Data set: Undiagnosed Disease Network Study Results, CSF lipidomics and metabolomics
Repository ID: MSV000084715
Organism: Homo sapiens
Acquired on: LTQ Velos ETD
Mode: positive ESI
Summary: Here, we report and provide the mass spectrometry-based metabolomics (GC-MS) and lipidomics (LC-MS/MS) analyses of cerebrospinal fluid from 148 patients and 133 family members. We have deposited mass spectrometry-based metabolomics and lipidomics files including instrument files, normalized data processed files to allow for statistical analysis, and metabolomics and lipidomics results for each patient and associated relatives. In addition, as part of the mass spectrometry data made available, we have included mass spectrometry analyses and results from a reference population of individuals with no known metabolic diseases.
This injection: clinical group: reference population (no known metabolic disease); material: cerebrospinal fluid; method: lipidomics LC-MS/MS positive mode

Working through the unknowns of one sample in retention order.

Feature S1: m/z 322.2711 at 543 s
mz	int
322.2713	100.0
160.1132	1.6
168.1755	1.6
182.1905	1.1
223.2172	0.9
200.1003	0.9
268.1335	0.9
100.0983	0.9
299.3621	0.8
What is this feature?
Ion formula probably C18H37NNaO2+. Another ion of the same compound would help confirm this.

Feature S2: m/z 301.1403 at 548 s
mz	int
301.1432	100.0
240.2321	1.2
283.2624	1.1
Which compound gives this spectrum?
Composition C16H22NaO4+; not identified further. Another ion of the same compound would help confirm this.

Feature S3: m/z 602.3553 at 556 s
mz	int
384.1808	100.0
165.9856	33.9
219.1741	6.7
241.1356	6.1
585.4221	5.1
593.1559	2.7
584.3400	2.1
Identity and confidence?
[M+Na]+ of C34H49N3O5, probably Cn1c(=O)n(Cc2cc(C(C)(C)C)c(O)c(C(C)(C)C)c2)c(=O)n(Cc2cc(C(C)(C)C)c(O)c(C(C)(C)C)c2)c1=O. This scan alone may not settle the call.
Candidates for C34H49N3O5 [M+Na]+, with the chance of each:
- 73% Cn1c(=O)n(Cc2cc(C(C)(C)C)c(O)c(C(C)(C)C)c2)c(=O)n(Cc2cc(C(C)(C)C)c(O)c(C(C)(C)C)c2)c1=O
- 27% not listed
Peaks:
- 165.9856: C3HN3NaO4+
- 241.1356: C15H17N2O+

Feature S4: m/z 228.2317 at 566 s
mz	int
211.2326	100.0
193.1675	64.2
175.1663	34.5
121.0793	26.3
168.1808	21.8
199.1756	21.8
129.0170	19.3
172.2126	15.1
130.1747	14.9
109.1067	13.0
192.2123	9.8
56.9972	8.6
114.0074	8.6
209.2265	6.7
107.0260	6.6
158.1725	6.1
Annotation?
Ion formula probably C14H30NO+. This scan alone may not settle the call.

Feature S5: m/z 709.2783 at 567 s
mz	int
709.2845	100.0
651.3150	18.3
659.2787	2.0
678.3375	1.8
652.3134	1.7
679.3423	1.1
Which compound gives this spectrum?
Formula: undetermined. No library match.

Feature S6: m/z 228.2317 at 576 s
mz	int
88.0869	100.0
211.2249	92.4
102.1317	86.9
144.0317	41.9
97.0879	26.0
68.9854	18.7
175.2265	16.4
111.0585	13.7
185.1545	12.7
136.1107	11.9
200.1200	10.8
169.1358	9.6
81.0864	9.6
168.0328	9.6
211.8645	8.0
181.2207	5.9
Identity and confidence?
Ion formula probably C14H30NO+. This scan alone may not settle the call. Much of the strong signal is not assigned to this ion.

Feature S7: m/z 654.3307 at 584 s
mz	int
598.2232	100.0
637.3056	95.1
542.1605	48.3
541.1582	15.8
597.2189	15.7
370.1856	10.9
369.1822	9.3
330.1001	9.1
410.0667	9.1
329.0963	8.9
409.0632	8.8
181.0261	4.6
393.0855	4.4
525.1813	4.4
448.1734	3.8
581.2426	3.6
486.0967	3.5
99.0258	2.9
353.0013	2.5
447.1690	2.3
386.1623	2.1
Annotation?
Ion formula probably C33H54NO8P2+. The call may need more than this one scan. Much of the strong signal is not assigned to this ion.

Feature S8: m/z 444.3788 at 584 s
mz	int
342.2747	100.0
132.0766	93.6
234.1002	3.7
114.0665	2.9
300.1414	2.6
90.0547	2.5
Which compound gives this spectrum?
Ion formula probably C24H50N3O4+. This scan alone may not settle the call.
Peaks:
- 132.0766: C4H10N3O2+
- 342.2747: C18H36N3O3+

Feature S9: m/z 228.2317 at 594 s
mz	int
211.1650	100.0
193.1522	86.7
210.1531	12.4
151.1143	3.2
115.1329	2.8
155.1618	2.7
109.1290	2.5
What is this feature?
Ion formula probably C14H30NO+. This scan alone may not settle the call. Much of the strong signal is not assigned to this ion.

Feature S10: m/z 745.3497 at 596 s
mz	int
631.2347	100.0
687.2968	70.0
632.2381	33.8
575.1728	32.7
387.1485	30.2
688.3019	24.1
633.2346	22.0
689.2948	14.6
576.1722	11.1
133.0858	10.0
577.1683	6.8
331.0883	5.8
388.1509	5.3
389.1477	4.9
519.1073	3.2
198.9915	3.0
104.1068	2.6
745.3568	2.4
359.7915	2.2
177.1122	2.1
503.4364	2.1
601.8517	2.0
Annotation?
Formula: undetermined. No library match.

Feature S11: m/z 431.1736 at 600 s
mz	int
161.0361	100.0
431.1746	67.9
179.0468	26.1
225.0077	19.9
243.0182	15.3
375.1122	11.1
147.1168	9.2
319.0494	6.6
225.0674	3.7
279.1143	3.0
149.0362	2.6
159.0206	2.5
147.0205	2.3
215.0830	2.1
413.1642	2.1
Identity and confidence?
Ion formula probably C20H33O6P2+.
Candidates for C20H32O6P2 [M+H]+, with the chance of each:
- 18% COP1OCC2(CO1)COP(Oc1ccc(C(C)(C)C)cc1C(C)(C)C)OC2 (in silico)
- 82% not listed
Peaks:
- 147.1168: C11H15+
- 161.0361: C6H10O3P+
- 225.0077: C6H11O5P2+
- 243.0182: C6H13O6P2+
- 319.0494: C12H17O6P2+
- 375.1122: C16H25O6P2+ (C4H8 lost)
- 431.1746: C20H33O6P2+ precursor

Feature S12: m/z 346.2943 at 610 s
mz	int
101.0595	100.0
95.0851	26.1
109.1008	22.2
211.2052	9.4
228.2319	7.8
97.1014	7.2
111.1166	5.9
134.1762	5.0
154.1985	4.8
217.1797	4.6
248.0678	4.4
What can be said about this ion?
Ion formula probably C19H40NO4+.
Peaks:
- 95.0851: C7H11+
- 97.1014: C7H13+
- 101.0595: C5H9O2+
- 109.1008: C8H13+
- 111.1166: C8H15+
- 211.2052: C14H27O+
- 217.1797: C12H25O3+
- 228.2319: C14H30NO+

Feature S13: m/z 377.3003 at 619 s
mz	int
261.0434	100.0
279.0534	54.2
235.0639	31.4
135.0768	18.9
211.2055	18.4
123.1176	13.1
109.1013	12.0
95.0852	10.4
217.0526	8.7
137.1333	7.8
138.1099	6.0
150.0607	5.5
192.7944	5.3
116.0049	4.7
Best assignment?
By mass alone: 137.1333 C10H17+, 123.1176 C9H15+. Formula: undetermined. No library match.

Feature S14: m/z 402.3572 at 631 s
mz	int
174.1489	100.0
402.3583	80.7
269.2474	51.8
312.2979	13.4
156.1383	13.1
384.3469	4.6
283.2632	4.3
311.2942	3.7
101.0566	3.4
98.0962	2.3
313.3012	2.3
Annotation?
Likely formula C23H47NO4 ([M+H]+, ion C23H48NO4+). This scan alone may not settle the call.
Peaks:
- 156.1383: C9H18NO+
- 174.1489: C9H20NO2+
- 269.2474: C17H33O2+
- 283.2632: C18H35O2+
- 384.3469: C23H46NO3+ (H2O lost)
- 402.3583: C23H48NO4+ precursor

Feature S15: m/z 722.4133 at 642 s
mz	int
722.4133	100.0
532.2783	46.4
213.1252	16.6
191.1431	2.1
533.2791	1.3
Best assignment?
Tentatively Antioxidant TH-1790, Cc1cc(C(C)(C)C)c(O)c(C)c1Cn1c(=O)n(Cc2c(C)cc(C(C)(C)C)c(O)c2C)c(=O)n(Cc2c(C)cc(C(C)(C)C)c(O)c2C)c1=O (C42H57N3O6, [M+Na]+). Class: Benzene and substituted derivatives.
Candidates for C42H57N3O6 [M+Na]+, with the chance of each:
- 57% Antioxidant TH-1790, Cc1cc(C(C)(C)C)c(O)c(C)c1Cn1c(=O)n(Cc2c(C)cc(C(C)(C)C)c(O)c2C)c(=O)n(Cc2c(C)cc(C(C)(C)C)c(O)c2C)c1=O
- 4% CCc1cc(Cn2c(=O)n(Cc3cc(CC)c(O)c(C(C)(C)C)c3)c(=O)n(Cc3cc(CC)c(O)c(C(C)(C)C)c3)c2=O)cc(C(C)(C)C)c1O
- 4% CC(C)c1cc(Cn2c(=O)n(Cc3cc(C(C)C)c(O)c(C(C)C)c3)c(=O)n(Cc3cc(C(C)C)c(O)c(C(C)C)c3)c2=O)cc(C(C)C)c1O
- 35% not listed
Peaks:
- 191.1431: C13H19O+
- 722.4133: C42H57N3NaO6+ precursor

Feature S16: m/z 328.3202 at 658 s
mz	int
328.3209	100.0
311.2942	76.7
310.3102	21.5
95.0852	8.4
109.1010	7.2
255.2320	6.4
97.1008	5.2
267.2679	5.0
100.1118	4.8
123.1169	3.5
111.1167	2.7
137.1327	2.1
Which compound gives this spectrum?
Likely NAE 18:0, CCCCCCCCCCCCCCCCCC(=O)NCCO or a close isomer (C20H41NO2, [M+H]+).
Candidates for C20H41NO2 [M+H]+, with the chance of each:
- 70% NAE 18:0, CCCCCCCCCCCCCCCCCC(=O)NCCO
- 30% not listed
Peaks:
- 95.0852: C7H11+
- 97.1008: C7H13+
- 100.1118: C6H14N+
- 109.1010: C8H13+
- 123.1169: C9H15+
- 255.2320: C16H31O2+ (C4H11N lost)
- 267.2679: C18H35O+ (C2H7NO lost)
- 310.3102: C20H40NO+ (H2O lost)
- 311.2942: C20H39O2+ (NH3 lost)
- 328.3209: C20H42NO2+ precursor
